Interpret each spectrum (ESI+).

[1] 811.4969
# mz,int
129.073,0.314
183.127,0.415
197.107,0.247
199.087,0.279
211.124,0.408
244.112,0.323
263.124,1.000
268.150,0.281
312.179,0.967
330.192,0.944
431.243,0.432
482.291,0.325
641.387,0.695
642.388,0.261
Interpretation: No confident formula. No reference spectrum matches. RT 3.1 min.

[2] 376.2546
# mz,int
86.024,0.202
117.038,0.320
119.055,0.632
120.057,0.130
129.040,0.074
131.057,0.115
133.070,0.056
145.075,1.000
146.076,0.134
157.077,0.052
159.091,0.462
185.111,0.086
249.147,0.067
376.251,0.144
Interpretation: Small ions: 159.091 C10H11N2+, 86.024 C3H4NO2+. No confident formula. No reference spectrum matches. RT 5.7 min.

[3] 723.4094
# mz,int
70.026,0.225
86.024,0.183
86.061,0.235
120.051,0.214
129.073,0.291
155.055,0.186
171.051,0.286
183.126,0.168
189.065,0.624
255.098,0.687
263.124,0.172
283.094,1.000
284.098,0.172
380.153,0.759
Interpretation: Small ions: 86.024 C3H4NO2+. No confident formula. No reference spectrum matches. RT 4.0 min.

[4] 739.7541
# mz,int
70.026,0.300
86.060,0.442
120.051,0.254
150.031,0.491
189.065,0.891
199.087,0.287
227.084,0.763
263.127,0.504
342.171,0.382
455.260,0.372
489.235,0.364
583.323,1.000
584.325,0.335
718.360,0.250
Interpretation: Small ions: 86.060 C4H8NO+. No confident formula. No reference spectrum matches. RT 3.9 min.

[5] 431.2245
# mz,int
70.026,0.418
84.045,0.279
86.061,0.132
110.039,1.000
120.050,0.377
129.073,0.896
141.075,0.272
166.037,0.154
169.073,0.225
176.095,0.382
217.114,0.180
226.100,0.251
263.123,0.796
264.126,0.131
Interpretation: Small ions: 84.045 C4H6NO+. No confident formula. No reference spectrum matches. RT 2.7 min.

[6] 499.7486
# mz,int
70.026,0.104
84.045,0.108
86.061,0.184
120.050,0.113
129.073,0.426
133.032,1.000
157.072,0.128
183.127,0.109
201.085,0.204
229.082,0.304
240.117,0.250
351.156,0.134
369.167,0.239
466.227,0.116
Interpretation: Small ions: 84.045 C4H6NO+. No confident formula. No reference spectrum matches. RT 2.8 min.

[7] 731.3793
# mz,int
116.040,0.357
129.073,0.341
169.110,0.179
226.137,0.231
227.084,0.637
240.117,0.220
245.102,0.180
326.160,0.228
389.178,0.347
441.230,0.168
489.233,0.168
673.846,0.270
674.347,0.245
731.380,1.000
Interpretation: No confident formula. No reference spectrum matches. RT 2.9 min.

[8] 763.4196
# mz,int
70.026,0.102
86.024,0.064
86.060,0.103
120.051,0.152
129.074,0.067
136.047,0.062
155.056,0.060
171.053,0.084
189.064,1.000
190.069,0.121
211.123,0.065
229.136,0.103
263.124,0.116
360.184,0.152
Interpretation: Small ions: 86.060 C4H8NO+, 86.024 C3H4NO2+. No confident formula. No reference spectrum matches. RT 3.9 min.

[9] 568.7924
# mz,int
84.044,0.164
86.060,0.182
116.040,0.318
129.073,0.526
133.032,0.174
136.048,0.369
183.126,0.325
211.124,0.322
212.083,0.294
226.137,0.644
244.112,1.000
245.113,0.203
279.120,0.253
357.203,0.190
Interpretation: Small ions: 86.060 C4H8NO+, 84.044 C4H6NO+. No confident formula. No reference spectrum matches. RT 2.8 min.

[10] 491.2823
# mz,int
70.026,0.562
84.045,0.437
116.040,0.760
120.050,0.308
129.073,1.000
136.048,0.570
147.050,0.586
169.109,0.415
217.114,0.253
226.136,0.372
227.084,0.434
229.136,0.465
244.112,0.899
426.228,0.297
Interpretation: Small ions: 84.045 C4H6NO+. No confident formula. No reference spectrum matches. RT 2.9 min.

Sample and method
Sample origin: Staphylococcus sp.
Instrument: impact HD
Setting: human skin isolate
Medium: TSB
Extract: SPE HLB, 100% MeOH elution
Material: culture extract of skin isolate
Data set: Human Skin Microbiome Isolates
MassIVE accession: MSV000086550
